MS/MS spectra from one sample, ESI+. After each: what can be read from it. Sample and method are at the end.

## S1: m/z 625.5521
55.020 28
55.053 28 C4H7+
69.070 19 C5H9+
70.065 99 C4H8N+
71.087 26 C5H11+
81.068 28 C6H9+
115.089 100
135.110 5
141.066 9 C6H9N2O2+
329.163 7
351.283 19 C17H39N2O5+
352.271 15
Interpretation: Ion formula probably C37H73N2O5+. tR 2024 s.

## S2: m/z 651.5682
55.053 10 C4H7+
70.064 100 C4H8N+
98.008 5
115.086 43 C5H11N2O+
116.074 22
167.145 16 C11H19O+
377.810 3
Interpretation: C39H75N2O5+; most likely C39H74N2O5 as [M+H]+. No structure assigned. tR 1809 s.
Candidates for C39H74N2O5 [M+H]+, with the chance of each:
  0.15 CCCCCCC=CCCCCCCCC(=O)OC(CCCCCCCCC)CCCCCCCC(=O)NC(CCCN)C(=O)O
  0.04 CCCCCCCCC=CCCCC(CCCCCCCC(=O)NC(CCCN)C(=O)O)OC(=O)CCCCCCCCCCC
  0.81 none of these

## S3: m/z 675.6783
57.066 10
67.055 12 C5H7+
69.069 11 C5H9+
71.084 15 C5H11+
81.072 6
83.087 14 C6H11+
83.940 6
85.102 60 C6H13+
86.093 15
86.122 5
93.069 8 C7H9+
95.087 14
97.060 7
97.101 100 C7H13+
98.065 4
100.075 47 C5H10NO+
107.089 10
109.099 28 C8H13+
111.081 8 C7H11O+
111.109 10
114.095 26
121.099 30
135.114 16 C5H15N2O2+
142.118 3
149.133 9 C11H17+
156.136 5
163.148 24 C12H19+
179.175 9
212.202 4
219.204 16 C11H27N2O2+
254.244 3
303.292 7
320.329 7 C22H42N+
321.302 9
338.332 16
Interpretation: The ion is C44H87N2O2+. This scan alone may not settle the call. tR 1890 s.

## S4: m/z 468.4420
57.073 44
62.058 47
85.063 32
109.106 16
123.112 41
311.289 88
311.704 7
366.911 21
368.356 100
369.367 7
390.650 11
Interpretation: Ion formula probably C29H58NO3+. This scan alone may not settle the call. Some main peaks are unassigned, so the spectrum may be mixed. tR 1938 s.

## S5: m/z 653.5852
70.066 100 C4H8N+
115.086 25 C5H11N2O+
115.250 4
234.100 14
Interpretation: Ion formula probably C39H77N2O5+. tR 1975 s.
Candidates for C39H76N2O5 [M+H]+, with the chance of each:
  0.26 CCCCCCCCCCCCCCCCC(=O)OC(CCCCCCCCCCCCCC)CC(=O)NC(CCCN)C(=O)O
  0.74 none of these

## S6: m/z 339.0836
55.054 55 C4H7+
58.066 18 C3H8N+
69.032 32 C4H5O+
69.065 8
71.081 15
81.071 33 C6H9+
83.048 5 C5H7O+
83.084 48 C6H11+
97.061 25
109.102 22 C8H13+
111.114 19
114.034 42
135.110 25
142.066 23 C10H8N+
149.130 26
160.043 100 C6H10NO2S+
180.049 27
186.057 47 C8H12NO2S+
339.088 27
Interpretation: Ion formula probably C15H19N2O3S2+. tR 1859 s.
Candidates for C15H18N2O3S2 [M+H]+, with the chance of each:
  0.46 Thiazostatin B, CN1C(C2CSC(c3ccccc3O)=N2)SCC1(C)C(=O)O
  0.54 none of these

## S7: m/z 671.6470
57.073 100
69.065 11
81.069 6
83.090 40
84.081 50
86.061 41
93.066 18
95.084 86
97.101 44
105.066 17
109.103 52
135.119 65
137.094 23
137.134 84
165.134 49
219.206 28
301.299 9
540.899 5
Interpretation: Small ions: 137.134 C10H17+, 97.101 C7H13+, 86.061 C4H8NO+, 84.081 C5H10N+. Commonly read as 84.081 (lysine or pipecolate immonium), though other structures fit. tR 1819 s.

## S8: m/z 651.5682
70.066 52 C4H8N+
71.087 24 C5H11+
81.067 16
83.086 10 C6H11+
95.088 22
113.071 7 C5H9N2O+
115.085 100 C5H11N2O+
116.007 5
116.070 16 C5H10NO2+
119.043 4
133.097 23 C5H13N2O2+
151.136 10
159.068 6
161.130 9 C7H17N2O2+
181.165 10
327.293 6
352.287 19
359.314 5 C21H43O4+
370.295 5 C21H40NO4+
378.294 15
395.311 8 C24H43O4+
400.974 12
Interpretation: Ion formula probably C39H75N2O5+. tR 2028 s.
Candidates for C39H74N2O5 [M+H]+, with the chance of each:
  0.06 CCCCCCCCC=CCCCC(CCCCCCCC(=O)NC(CCCN)C(=O)O)OC(=O)CCCCCCCCCCC
  0.04 CCCCCCCCCCC=CCCCCCCCCCCCC(=O)OC(CCC)CCCCCC(=O)NC(CCCN)C(=O)O
  0.04 CCCCCCCCC=CCCCCCCCCCC(=O)OC(CCCCCC)CCCCCCC(=O)NC(CCCN)C(=O)O
  0.04 CCCCCCCCCCC=CCCCC(CCCCCCCC(=O)NC(CCCN)C(=O)O)OC(=O)CCCCCCCCC
  0.82 none of these

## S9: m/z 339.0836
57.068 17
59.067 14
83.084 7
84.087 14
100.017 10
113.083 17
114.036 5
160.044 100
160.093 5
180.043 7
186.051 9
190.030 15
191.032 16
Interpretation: Tentative formulas, best first: C15H19N2O3S2+, score 0.19. Small ions: 83.084 C6H11+, 57.068 C4H9+. tR 1821 s.

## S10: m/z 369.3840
249.244 11
324.327 100 C21H42NO+ (loss of C2H7N)
336.763 4
369.381 18 C23H49N2O+ (precursor)
Interpretation: C23H49N2O+; most likely C23H48N2O as [M+H]+. No structure assigned. tR 1883 s.
Candidates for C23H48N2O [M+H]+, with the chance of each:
  0.44 Stearamidopropyl dimethylamine, CCCCCCCCCCCCCCCCCC(=O)NCCCN(C)C
  0.27 N-[3-(dimethylamino)propyl]-16-methylheptadecanamide, CC(C)CCCCCCCCCCCCCCC(=O)NCCCN(C)C
  0.07 N-[1-(dimethylamino)propan-2-yl]octadecanamide, CCCCCCCCCCCCCCCCCC(=O)NC(C)CN(C)C
  0.22 none of these

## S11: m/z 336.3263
55.053 100 C4H7+
57.070 39 C4H9+
67.053 72 C5H7+
69.067 62
81.069 69 C6H9+
83.079 21
93.069 82 C7H9+
95.085 57 C7H11+
108.869 5
109.066 23 C7H9O+
112.102 6
114.091 31 C6H12NO+
121.100 57 C9H13+
128.103 27
133.097 30
135.112 5
147.109 23
163.143 40
175.863 12
191.176 8
322.073 13
Interpretation: Ion formula probably C22H42NO+. tR 1812 s.

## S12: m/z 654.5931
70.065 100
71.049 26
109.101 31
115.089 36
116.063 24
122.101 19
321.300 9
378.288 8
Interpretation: Ion formula probably C39H77N2O5+. The selected precursor is its M+1 isotope peak. tR 2025 s.

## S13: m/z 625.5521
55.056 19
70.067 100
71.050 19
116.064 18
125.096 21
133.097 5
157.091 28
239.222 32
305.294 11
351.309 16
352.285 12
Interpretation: The ion is C37H73N2O5+. This scan alone may not settle the call. Some main peaks are unassigned, so the spectrum may be mixed. tR 1869 s.

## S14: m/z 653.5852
70.065 65 C4H8N+
72.080 3
83.048 9 C5H7O+
87.078 12
88.074 4
95.085 8 C7H11+
115.087 100 C5H11N2O+
116.070 3
161.129 6 C7H17N2O2+
237.240 6
267.001 4
336.304 4
365.317 8 C22H41N2O2+
Interpretation: C39H77N2O5+; most likely C39H76N2O5 as [M+H]+. No structure assigned. tR 2029 s.
Candidates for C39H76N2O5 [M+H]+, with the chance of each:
  0.10 CCCCCCCCCCCCCCCCC(=O)OC(CCCCCCCC)CCCCCCCC(=O)NC(CCCN)C(=O)O
  0.06 CC(C)CCCCCCCCCCCCCC(=O)OC(CCCCCCCCCCCC(C)C)CC(=O)NC(CCCN)C(=O)O (in silico)
  0.05 CCCCCCCCCCCCCCCCC(=O)OC(CCCCCCCCCCCCCC)CC(=O)NC(CCCN)C(=O)O
  0.79 none of these

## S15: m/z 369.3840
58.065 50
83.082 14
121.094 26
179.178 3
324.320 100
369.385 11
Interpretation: Ion formula probably C23H49N2O+. Some main peaks are unassigned, so the spectrum may be mixed. tR 1806 s.

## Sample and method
Organism or sample type: Streptomyces sp.
Instrument: 6530A Q-TOF LC/MS
Latitude and longitude as deposited: 18.06 N, 89.48 W
Project: Mexican Actinobacterial Isolates
